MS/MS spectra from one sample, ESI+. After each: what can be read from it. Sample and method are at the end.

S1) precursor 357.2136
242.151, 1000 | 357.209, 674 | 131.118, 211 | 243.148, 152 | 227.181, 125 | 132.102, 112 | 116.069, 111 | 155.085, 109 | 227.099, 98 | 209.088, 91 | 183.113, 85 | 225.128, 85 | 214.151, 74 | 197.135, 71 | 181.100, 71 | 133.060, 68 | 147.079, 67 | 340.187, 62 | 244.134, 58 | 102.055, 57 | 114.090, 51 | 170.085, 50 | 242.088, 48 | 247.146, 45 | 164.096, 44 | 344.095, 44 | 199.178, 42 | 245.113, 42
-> Fragments with one fitting formula: 116.069 C5H10NO2+, 102.055 C4H8NO2+. Formula candidates: C21H29N2O3+ 0.39. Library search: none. Elutes at 74 s.

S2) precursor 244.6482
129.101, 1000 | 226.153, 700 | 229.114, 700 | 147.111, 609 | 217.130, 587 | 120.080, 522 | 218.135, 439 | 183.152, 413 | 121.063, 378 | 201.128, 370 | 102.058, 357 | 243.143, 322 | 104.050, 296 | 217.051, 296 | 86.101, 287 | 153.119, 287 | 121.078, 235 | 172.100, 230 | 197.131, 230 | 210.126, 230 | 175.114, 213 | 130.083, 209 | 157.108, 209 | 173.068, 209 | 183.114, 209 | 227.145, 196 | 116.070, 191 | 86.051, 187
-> Formula: undetermined. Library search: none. Elutes at 75 s.

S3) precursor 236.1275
236.128, 1000 [C13H18NO3+ (precursor)] | 190.122, 822 [C12H16NO+] | 172.112, 161 [C12H14N+] | 191.122, 81 | 166.089, 71 | 157.091, 46 | 213.157, 41 | 180.110, 35 | 87.068, 33 | 120.083, 33 | 192.139, 29 | 118.063, 29 | 231.162, 29 | 132.089, 27 | 188.060, 26 | 217.044, 26 | 110.072, 26 | 119.071, 25 | 189.103, 24 | 169.134, 24 | 131.051, 23 | 149.055, 23 | 162.118, 23 | 192.111, 21 | 218.108, 21 | 208.104, 19 | 173.115, 19 | 136.075, 19
-> Likely formula C13H17NO3 ([M+H]+, ion C13H18NO3+). Likely class: Carboxylic acids and derivatives. This scan alone may not settle the call. Confidence 0.93. Elutes at 78 s.
Possible structures for C13H17NO3 [M+H]+ (probability): CC(=O)C(C)NC(Cc1ccccc1)C(=O)O (in silico) (17%) | something else (83%)

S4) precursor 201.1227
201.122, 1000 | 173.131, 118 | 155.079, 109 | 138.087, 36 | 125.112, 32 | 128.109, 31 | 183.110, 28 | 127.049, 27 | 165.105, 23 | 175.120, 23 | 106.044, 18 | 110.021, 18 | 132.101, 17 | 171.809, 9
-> The ion is C9H17N2O3+. This scan alone may not settle the call. Elutes at 79 s.

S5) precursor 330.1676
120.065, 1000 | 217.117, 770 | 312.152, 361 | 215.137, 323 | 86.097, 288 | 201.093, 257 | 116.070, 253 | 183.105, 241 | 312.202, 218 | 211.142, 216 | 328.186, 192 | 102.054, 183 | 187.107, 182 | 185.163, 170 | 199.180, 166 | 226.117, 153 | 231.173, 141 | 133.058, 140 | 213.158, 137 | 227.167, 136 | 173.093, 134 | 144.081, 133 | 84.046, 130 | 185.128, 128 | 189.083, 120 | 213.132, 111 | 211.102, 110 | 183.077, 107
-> Ion formula probably C19H24NO4+. This scan alone may not settle the call. Elutes at 79 s.

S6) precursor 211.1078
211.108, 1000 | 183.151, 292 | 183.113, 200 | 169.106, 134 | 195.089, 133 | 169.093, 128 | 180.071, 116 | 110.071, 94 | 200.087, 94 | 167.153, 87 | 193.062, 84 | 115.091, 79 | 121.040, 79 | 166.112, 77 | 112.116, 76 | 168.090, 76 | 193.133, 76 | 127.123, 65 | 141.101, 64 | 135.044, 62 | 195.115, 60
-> Ion formula probably C10H15N2O3+. This scan alone may not settle the call. Elutes at 79 s.

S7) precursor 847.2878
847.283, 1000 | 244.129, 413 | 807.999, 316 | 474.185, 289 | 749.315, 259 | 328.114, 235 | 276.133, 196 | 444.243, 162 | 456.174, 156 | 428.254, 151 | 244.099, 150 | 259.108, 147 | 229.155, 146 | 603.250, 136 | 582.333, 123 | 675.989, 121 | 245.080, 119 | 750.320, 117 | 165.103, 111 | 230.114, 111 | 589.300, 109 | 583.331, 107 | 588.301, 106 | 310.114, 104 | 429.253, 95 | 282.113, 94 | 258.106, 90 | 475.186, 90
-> Precursor loses H3PO4 to 749.315. Formula: undetermined. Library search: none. Elutes at 81 s.

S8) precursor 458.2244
229.155, 1000 [C11H21N2O3+] | 230.115, 821 | 231.170, 750 [C11H23N2O3+] | 244.129, 485 [C10H18N3O4+] | 229.120, 430 | 211.109, 154 | 231.119, 142 | 230.160, 101 | 456.277, 100 | 458.228, 97 [C19H32N5O8+ (precursor)] | 228.136, 93 | 245.128, 92 [C14H17N2O2+] | 215.141, 77 | 116.068, 65 | 232.170, 65 [C15H22NO+] | 201.123, 52 [C9H17N2O3+] | 183.114, 46 [C9H15N2O2+] | 213.084, 44 [C4H13N4O6+] | 185.164, 34 | 456.198, 30 | 273.155, 29 | 246.128, 29 | 187.110, 27 | 327.209, 26 | 156.130, 25 | 133.060, 24 | 232.120, 21 | 455.684, 21
-> Likely formula C19H31N5O8 ([M+H]+, ion C19H32N5O8+). Confidence 0.78. Elutes at 82 s.
Possible structures for C19H31N5O8 [M+H]+ (probability): CC(C)C(NC(=O)C(N)CCC(=O)O)C(=O)N1CCCC1C(=O)NC(CC(N)=O)C(=O)O (in silico) (16%) | something else (84%)

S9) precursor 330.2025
217.120, 1000 | 330.201, 986 [C15H28N3O5+ (precursor)] | 201.091, 254 [C13H13O2+] | 211.148, 165 | 218.124, 146 | 116.072, 134 [C5H10NO2+] | 203.141, 119 | 214.120, 101 | 229.156, 100 [C11H21N2O3+] | 219.133, 94 [C9H19N2O4+] | 243.137, 89 | 106.047, 81 | 185.110, 81 | 200.105, 77 [C13H14NO+] | 183.117, 72 [C14H15+] | 215.147, 72 | 225.097, 72 | 183.152, 71 | 215.095, 71 | 199.176, 69 | 328.176, 66 | 227.160, 64 | 233.115, 60 | 244.168, 60 [C11H22N3O3+] | 173.093, 59 [C7H13N2O3+] | 197.112, 59 [C6H17N2O5+] | 328.097, 59 | 185.165, 57 [C10H21N2O+]
-> Likely formula C15H27N3O5 ([M+H]+, ion C15H28N3O5+). This scan alone may not settle the call. Confidence 0.87. Elutes at 82 s.
Possible structures for C15H27N3O5 [M+H]+ (probability): Ile-Pro-Thr, CCC(C)C(N)C(=O)N1CCCC1C(=O)NC(C(=O)O)C(C)O (16%) | Leu-Pro-Thr, CC(C)CC(N)C(=O)N1CCCC1C(=O)NC(C(=O)O)C(C)O (5%) | Ile-Thr-Pro, CCC(C)C(N)C(=O)NC(C(=O)N1CCCC1C(=O)O)C(C)O (3%) | something else (76%)

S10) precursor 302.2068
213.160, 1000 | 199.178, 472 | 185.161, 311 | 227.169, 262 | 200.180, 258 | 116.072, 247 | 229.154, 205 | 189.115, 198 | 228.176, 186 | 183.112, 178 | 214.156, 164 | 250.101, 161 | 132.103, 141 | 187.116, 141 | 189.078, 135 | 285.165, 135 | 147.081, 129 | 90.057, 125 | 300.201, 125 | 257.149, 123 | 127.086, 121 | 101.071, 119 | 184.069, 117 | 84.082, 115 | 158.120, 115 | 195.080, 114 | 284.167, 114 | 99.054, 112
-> Precursor loses C2H7N to 257.149. Fragments with one fitting formula: 116.072 C5H10NO2+, 101.071 C4H9N2O+, 90.057 C3H8NO2+, 84.082 C5H10N+. Formula: undetermined. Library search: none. Elutes at 82 s.

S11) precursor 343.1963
343.198, 1000 [C15H27N4O5+ (precursor)] | 229.155, 287 [C11H21N2O3+] | 309.139, 279 | 171.113, 269 [C8H15N2O2+] | 326.173, 243 [C15H24N3O5+] | 239.139, 227 [C12H19N2O3+] | 244.126, 152 | 341.209, 137 | 184.104, 134 | 325.182, 128 | 227.105, 113 | 245.132, 112 | 215.139, 104 [C10H19N2O3+] | 86.096, 91 [C5H12N+] | 212.104, 86 | 267.133, 81 [C13H19N2O4+] | 244.163, 74 [C11H22N3O3+] | 110.073, 74 | 262.135, 73 | 173.133, 68 [C13H17+] | 200.140, 68 [C9H18N3O2+] | 187.147, 67 | 129.105, 66 | 185.121, 61 | 268.149, 60 | 147.075, 58 [C5H11N2O3+] | 147.113, 52 [C6H15N2O2+] | 323.146, 50
-> Ion formula probably C15H27N4O5+. This scan alone may not settle the call. Confidence 0.74. Elutes at 83 s.

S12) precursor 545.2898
215.139, 1000 [C10H19N2O3+] | 545.292, 936 [C23H41N6O9+ (precursor)] | 230.112, 664 [C9H16N3O4+] | 316.186, 414 | 331.160, 406 | 203.102, 354 | 332.148, 333 [C13H22N3O7+] | 527.276, 212 [C23H39N6O8+] | 244.121, 178 [C12H14N5O+] | 543.265, 130 | 216.143, 122 | 284.140, 108 | 231.114, 95 | 245.075, 91 | 286.175, 81 | 298.174, 62 | 245.133, 61 | 344.142, 60 | 272.155, 59 [C7H22N5O6+] | 256.152, 58 | 318.168, 58 | 147.076, 57 [C5H11N2O3+] | 314.125, 57 [C14H20NO7+] | 181.095, 53 | 337.145, 53 | 212.093, 53 | 286.150, 51 | 195.072, 51 [C4H11N4O5+]
-> Likely formula C23H40N6O9 ([M+H]+, ion C23H41N6O9+). This scan alone may not settle the call. Confidence 0.90. Elutes at 83 s.

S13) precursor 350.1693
116.070, 1000 [C5H10NO2+] | 233.095, 392 | 235.108, 343 [C12H15N2O3+] | 244.128, 282 [C10H18N3O4+] | 205.104, 273 | 136.075, 160 [C8H10NO+] | 207.111, 155 [C11H15N2O2+] | 157.099, 99 [C12H13+] | 348.154, 97 | 117.079, 90 | 206.113, 83 [C7H16N3O4+] | 234.096, 81 | 323.097, 79 | 333.160, 70 | 227.107, 65 [C15H15O2+] | 236.097, 62 | 217.072, 57 | 322.123, 52 | 187.094, 50 | 235.063, 45 | 120.083, 45 | 348.186, 44 | 348.129, 43 | 340.131, 42 | 110.070, 41 [C5H8N3+] | 341.211, 41 | 175.085, 40 [C10H11N2O+] | 277.151, 40 [C15H21N2O3+]
-> Likely formula C17H23N3O5 ([M+H]+, ion C17H24N3O5+). This scan alone may not settle the call. Confidence 0.80. Elutes at 83 s.
Possible structures for C17H23N3O5 [M+H]+ (probability): Tyr-Ala-Pro, CC(NC(=O)C(N)Cc1ccc(O)cc1)C(=O)N1CCCC1C(=O)O (17%) | Ala-Tyr-Pro, CC(N)C(=O)NC(Cc1ccc(O)cc1)C(=O)N1CCCC1C(=O)O (3%) | something else (80%)

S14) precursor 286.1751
286.174, 1000 [C13H24N3O4+ (precursor)] | 116.070, 483 [C5H10NO2+] | 155.081, 377 [C7H11N2O2+] | 127.086, 231 [C6H11N2O+] | 229.155, 224 [C11H21N2O3+] | 171.109, 124 | 129.106, 111 | 173.091, 97 [C7H13N2O3+] | 156.081, 84 | 240.172, 80 [C12H22N3O2+] | 268.166, 68 [C13H22N3O3+] | 133.061, 66 [C4H9N2O3+] | 211.100, 54 | 117.072, 54 | 268.135, 47 | 269.144, 47 | 143.126, 44 | 183.146, 40 | 143.115, 39 | 172.116, 39 | 112.108, 36 | 255.147, 36 | 167.060, 35 | 84.043, 34 [C4H6NO+] | 175.108, 34 [C7H15N2O3+] | 130.101, 32 | 253.122, 32 | 132.099, 32
-> Likely formula C13H23N3O4 ([M+H]+, ion C13H24N3O4+). Confidence 0.83. Elutes at 84 s.
Possible structures for C13H23N3O4 [M+H]+ (probability): Gly-Pro-Leu, CC(C)CC(NC(=O)C1CCCN1C(=O)CN)C(=O)O (14%) | CC(C)CC(N)C(=O)NCC(=O)N1CCCC1C(=O)O (11%) | Ile-Gly-Pro, CCC(C)C(N)C(=O)NCC(=O)N1CCCC1C(=O)O (7%) | Gly-Pro-Ile, CCC(C)C(NC(=O)C1CCCN1C(=O)CN)C(=O)O (5%) | NCCCCCC(=O)NCC(=O)N1CCCC1C(=O)O (3%) | something else (60%)

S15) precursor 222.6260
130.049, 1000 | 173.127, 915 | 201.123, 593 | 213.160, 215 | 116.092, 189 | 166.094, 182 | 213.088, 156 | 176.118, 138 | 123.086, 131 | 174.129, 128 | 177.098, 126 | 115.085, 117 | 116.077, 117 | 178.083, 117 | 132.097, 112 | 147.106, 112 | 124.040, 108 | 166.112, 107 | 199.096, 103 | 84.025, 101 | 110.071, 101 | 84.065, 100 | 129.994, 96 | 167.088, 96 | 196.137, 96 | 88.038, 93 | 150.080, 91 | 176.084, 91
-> Formula: undetermined. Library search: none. Elutes at 84 s.

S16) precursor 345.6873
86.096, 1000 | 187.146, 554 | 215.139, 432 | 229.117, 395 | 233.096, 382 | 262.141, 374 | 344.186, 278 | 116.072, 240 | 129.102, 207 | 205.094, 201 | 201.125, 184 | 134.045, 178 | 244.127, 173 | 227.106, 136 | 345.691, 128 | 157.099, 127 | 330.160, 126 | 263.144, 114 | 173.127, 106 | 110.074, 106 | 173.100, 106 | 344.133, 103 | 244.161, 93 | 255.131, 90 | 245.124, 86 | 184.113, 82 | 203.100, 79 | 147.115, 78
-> Fragments with one fitting formula: 116.072 C5H10NO2+, 86.096 C5H12N+. Possible markers: 86.096 (leucine or isoleucine immonium). Formula: undetermined. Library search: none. Elutes at 88 s.

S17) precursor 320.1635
217.135, 1000 | 245.135, 976 | 187.070, 657 [C7H11N2O4+] | 320.164, 603 [C13H26N3O4S+ (precursor)] | 189.124, 418 [C8H17N2O3+] | 172.118, 346 | 245.104, 300 | 201.121, 292 [C9H17N2O3+] | 218.140, 285 | 318.151, 242 | 301.117, 238 | 132.099, 219 | 247.140, 206 | 120.083, 193 [C5H14NS+] | 159.077, 178 [C6H11N2O3+] | 244.132, 174 | 246.132, 174 | 302.117, 174 | 173.129, 172 [C8H17N2O2+] | 303.104, 169 | 171.120, 161 [C10H19S+] | 261.152, 161 | 128.096, 152 | 219.140, 150 | 229.112, 148 | 86.097, 141 [C5H12N+] | 114.075, 141 | 216.144, 141
-> Likely formula C13H25N3O4S ([M+H]+, ion C13H26N3O4S+). Likely class: Carboxylic acids and derivatives. This scan alone may not settle the call. Confidence 0.92. Elutes at 89 s.
Possible structures for C13H25N3O4S [M+H]+ (probability): Met-Leu-Gly, CSCCC(N)C(=O)NC(CC(C)C)C(=O)NCC(=O)O (10%) | Met-Ile-Gly, CCC(C)C(NC(=O)C(N)CCSC)C(=O)NCC(=O)O (10%) | something else (80%)

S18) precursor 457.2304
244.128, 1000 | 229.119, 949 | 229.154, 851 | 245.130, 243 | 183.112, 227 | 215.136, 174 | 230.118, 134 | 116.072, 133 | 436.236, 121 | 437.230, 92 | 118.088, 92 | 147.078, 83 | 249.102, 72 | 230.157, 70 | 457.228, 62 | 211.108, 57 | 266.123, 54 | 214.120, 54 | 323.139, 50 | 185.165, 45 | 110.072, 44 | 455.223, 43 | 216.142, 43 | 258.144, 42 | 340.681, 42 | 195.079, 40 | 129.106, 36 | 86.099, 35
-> Possibly a dimer of the ion at 229.119. Fragments with one fitting formula: 118.088 C5H12NO2+, 116.072 C5H10NO2+. Formula: undetermined. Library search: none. Elutes at 91 s.

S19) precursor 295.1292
295.129, 1000 [C14H19N2O5+ (precursor)] | 166.086, 944 [C9H12NO2+] | 293.158, 468 | 136.074, 406 | 120.081, 405 [C8H10N+] | 86.096, 387 [C5H12N+] | 293.111, 318 | 187.109, 207 [C8H15N2O3+] | 278.106, 199 | 219.163, 169 | 129.067, 166 [C5H9N2O2+] | 247.112, 136 | 249.158, 119 | 247.151, 103 | 101.070, 97 [C4H9N2O+] | 182.081, 87 [C9H12NO3+] | 177.064, 87 | 186.096, 87 | 167.080, 85 [C8H11N2O2+] | 137.076, 84 | 183.084, 82 | 156.075, 78 | 121.055, 76 | 172.116, 73 | 171.071, 71 | 232.095, 71 [C13H14NO3+] | 253.145, 69 | 189.099, 68
-> Tentatively Glutamylphenylalanine, NC(CCC(=O)NC(Cc1ccccc1)C(=O)O)C(=O)O (C14H18N2O5, [M+H]+). Likely class: Carboxylic acids and derivatives. Confidence 0.58. Elutes at 91 s.
Possible structures for C14H18N2O5 [M+H]+ (probability): Glutamylphenylalanine, NC(CCC(=O)NC(Cc1ccccc1)C(=O)O)C(=O)O (58%) | CC(=O)NC(CO)C(=O)NC(Cc1ccccc1)C(=O)O (3%) | something else (39%)

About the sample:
Sample origin: Staphylococcus hominis
Mass spectrometer: maXis
Run details: extract: methanol; setting: healthy human skin isolate; medium: Tryptic Soy Broth; material: bacterial culture supernatant extract
Title: Staphylococcus healthy skin isolates
Repository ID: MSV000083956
